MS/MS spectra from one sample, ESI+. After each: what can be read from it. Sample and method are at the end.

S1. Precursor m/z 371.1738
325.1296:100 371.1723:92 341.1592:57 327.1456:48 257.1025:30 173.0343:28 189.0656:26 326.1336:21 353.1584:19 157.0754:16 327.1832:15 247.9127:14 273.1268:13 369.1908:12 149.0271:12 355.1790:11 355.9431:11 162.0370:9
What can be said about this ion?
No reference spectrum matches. Formula: undetermined. Losses from the precursor: CO2 to 327.1832. Fragments with one fitting formula: 157.0754 C10H9N2+. RT = 2.5 min

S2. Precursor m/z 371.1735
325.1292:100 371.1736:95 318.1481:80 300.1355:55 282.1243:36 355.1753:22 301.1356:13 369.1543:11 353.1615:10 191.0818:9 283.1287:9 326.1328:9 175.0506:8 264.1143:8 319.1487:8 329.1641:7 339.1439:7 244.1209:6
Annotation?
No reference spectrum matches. Tentative formulas, best first: C19H23N4O4+ 0.45. Losses from the precursor: H2O to 353.1615. RT = 2.6 min

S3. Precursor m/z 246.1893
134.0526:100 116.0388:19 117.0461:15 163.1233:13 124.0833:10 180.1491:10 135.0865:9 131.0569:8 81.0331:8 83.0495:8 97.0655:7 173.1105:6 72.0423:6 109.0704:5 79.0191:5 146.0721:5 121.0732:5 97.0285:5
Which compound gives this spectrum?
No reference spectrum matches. Formula: undetermined. RT = 2.6 min

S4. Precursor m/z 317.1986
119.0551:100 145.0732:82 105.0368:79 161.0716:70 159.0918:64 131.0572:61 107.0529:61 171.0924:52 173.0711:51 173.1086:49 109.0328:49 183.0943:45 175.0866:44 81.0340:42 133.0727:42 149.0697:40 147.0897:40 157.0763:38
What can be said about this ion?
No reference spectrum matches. Formula: undetermined. Fragments with one fitting formula: 159.0918 C10H11N2+, 157.0763 C10H9N2+, 81.0340 C5H5O+. Possible markers: 159.0918 (tryptophan immonium). RT = 2.6 min

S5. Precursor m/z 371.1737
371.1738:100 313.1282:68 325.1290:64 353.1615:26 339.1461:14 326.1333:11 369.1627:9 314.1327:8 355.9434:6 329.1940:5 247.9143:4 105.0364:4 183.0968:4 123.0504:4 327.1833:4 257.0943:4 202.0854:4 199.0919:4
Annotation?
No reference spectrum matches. Formula: undetermined. Losses from the precursor: H2O to 353.1615, CH4O to 339.1461. RT = 2.7 min

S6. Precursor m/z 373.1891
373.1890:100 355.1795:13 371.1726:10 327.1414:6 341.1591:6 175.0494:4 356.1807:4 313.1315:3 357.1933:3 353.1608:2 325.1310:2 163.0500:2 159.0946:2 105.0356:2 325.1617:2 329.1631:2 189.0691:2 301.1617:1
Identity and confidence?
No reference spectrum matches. Formula: undetermined. RT = 2.7 min

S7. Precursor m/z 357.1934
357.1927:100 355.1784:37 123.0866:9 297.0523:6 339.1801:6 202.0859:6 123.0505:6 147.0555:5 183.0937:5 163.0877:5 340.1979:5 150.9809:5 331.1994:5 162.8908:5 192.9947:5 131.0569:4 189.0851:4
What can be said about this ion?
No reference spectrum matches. Tentative formulas, best first: C17H30N2O4P+ 0.18. RT = 2.8 min

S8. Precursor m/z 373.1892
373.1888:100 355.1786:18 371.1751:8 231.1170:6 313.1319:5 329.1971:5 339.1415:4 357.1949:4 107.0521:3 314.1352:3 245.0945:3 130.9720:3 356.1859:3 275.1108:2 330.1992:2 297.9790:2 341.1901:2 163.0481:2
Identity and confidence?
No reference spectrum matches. Formula: undetermined. Losses from the precursor: H2O to 355.1786. RT = 2.8 min

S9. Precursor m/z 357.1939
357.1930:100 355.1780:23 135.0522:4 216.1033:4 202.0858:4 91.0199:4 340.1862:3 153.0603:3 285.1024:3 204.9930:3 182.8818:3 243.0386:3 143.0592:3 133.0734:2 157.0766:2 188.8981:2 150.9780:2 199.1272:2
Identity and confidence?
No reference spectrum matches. Tentative formulas, best first: C17H30N2O4P+ 0.08. Fragments with one fitting formula: 157.0766 C10H9N2+. RT = 2.8 min

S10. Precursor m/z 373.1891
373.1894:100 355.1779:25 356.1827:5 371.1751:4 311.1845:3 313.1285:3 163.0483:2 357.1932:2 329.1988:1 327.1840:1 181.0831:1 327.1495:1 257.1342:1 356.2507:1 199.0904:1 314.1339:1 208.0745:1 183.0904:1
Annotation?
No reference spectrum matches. Tentative formulas, best first: C22H26N2NaO2+ 0.09. Losses from the precursor: H2O to 355.1779. RT = 2.9 min

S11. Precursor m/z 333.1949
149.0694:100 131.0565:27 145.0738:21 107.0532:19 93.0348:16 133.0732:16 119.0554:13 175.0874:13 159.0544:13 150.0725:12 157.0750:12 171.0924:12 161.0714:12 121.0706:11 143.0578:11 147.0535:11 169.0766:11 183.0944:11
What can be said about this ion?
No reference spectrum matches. Formula: undetermined. Fragments with one fitting formula: 169.0766 C11H9N2+. RT = 2.9 min

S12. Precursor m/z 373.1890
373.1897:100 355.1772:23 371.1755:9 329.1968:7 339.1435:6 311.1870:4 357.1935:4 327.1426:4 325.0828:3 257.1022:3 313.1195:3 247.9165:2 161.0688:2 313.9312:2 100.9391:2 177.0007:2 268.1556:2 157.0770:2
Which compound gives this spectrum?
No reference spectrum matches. Formula: undetermined. Losses from the precursor: H2O to 355.1772. RT = 2.9 min

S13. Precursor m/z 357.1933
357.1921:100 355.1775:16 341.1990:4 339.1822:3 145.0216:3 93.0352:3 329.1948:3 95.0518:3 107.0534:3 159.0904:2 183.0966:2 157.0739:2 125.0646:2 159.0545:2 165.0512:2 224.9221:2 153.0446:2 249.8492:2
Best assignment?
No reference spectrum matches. Tentative formulas, best first: C17H30N2O4P+ 0.24; C19H25N4O3+ 0.11. Losses from the precursor: H2O to 339.1822. RT = 2.9 min

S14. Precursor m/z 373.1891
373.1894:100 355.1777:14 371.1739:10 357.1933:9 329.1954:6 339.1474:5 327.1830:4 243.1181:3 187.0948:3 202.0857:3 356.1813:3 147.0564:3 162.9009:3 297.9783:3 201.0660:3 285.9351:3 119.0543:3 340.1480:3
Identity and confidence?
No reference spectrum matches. Tentative formulas, best first: C17H30N2O5P+ 0.12. Losses from the precursor: H2O to 355.1777, CH2O2 to 327.1830. RT = 2.9 min

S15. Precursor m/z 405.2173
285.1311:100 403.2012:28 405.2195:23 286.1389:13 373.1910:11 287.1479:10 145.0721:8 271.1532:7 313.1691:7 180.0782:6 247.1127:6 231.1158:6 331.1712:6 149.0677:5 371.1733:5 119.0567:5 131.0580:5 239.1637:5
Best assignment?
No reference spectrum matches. Tentative formulas, best first: C17H33N4O5S+ 0.11. Losses from the precursor: CH4O to 373.1910. RT = 3.0 min

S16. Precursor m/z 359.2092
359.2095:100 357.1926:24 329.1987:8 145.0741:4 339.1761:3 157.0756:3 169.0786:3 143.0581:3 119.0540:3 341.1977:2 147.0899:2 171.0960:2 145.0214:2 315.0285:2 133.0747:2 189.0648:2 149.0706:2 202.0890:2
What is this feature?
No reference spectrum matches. Formula: undetermined. Losses from the precursor: H2O to 341.1977, CH2O to 329.1987. Fragments with one fitting formula: 157.0756 C10H9N2+. RT = 3.1 min

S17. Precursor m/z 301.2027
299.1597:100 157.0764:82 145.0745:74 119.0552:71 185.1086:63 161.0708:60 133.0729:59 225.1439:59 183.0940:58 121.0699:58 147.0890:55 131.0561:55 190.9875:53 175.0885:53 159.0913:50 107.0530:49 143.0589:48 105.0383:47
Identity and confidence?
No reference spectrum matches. Formula: undetermined. Fragments with one fitting formula: 159.0913 C10H11N2+, 157.0764 C10H9N2+. Possible markers: 159.0913 (tryptophan immonium). RT = 3.1 min

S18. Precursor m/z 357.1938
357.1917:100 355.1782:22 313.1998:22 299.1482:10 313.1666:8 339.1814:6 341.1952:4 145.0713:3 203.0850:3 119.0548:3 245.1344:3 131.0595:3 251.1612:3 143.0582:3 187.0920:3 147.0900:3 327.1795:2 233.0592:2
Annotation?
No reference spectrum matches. Formula: undetermined. Losses from the precursor: H2O to 339.1814. RT = 3.2 min

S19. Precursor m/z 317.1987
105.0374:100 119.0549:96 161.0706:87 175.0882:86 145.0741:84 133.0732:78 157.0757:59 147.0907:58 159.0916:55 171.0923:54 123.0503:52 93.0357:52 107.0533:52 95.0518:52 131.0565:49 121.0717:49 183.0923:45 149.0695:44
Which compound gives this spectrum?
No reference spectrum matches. Formula: undetermined. Fragments with one fitting formula: 171.0923 C11H11N2+, 159.0916 C10H11N2+, 157.0757 C10H9N2+. Possible markers: 159.0916 (tryptophan immonium). RT = 3.2 min

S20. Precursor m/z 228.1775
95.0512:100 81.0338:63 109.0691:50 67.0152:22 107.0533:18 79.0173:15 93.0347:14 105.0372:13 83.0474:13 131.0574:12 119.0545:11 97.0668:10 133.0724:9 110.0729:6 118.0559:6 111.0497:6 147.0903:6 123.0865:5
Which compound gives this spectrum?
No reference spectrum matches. Formula: undetermined. RT = 3.2 min

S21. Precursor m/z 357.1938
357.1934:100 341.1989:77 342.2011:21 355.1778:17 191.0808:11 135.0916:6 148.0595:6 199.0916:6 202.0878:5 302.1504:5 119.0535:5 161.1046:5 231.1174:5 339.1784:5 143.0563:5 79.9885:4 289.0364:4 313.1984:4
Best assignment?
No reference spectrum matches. Tentative formulas, best first: C17H30N2O4P+ 0.10. Fragments with one fitting formula: 135.0916 C8H11N2+. RT = 3.2 min

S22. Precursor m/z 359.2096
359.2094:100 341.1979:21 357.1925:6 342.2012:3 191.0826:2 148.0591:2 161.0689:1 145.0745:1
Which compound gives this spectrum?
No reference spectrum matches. Tentative formulas, best first: C17H32N2O4P+ 0.09. Losses from the precursor: H2O to 341.1979. RT = 3.2 min

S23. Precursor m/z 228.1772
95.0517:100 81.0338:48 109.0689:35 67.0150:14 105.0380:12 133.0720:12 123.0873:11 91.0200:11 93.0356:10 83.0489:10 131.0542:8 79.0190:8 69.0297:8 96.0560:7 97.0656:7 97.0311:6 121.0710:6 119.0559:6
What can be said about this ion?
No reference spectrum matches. Formula: undetermined. RT = 3.2 min

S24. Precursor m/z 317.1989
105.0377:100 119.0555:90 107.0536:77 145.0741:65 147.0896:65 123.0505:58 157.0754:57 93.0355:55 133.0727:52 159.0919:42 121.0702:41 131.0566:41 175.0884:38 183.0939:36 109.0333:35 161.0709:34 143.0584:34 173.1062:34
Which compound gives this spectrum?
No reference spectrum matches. Formula: undetermined. Fragments with one fitting formula: 159.0919 C10H11N2+, 157.0754 C10H9N2+. Possible markers: 159.0919 (tryptophan immonium). RT = 3.2 min

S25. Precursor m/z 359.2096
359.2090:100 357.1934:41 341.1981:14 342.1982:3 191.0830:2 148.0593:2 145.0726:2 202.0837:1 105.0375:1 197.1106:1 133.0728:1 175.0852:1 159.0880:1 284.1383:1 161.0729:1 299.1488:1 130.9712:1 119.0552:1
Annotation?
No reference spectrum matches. Tentative formulas, best first: C17H32N2O4P+ 0.12; C19H27N4O3+ 0.09. Losses from the precursor: H2O to 341.1981. RT = 3.3 min

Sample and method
MS platform: maXis
Study design: Soft coral Sarcophyton colonies were collected at many reef sites and extracted for untargeted LC-MS/MS metabolomics. The design allows comparison of chemistry between two species and between genetic clades of S. glaucum.
Run type: blank
Method: C18 reverse phase, ESI positive, maXis
Study: Sarcophyton coral samples from Palau
Repository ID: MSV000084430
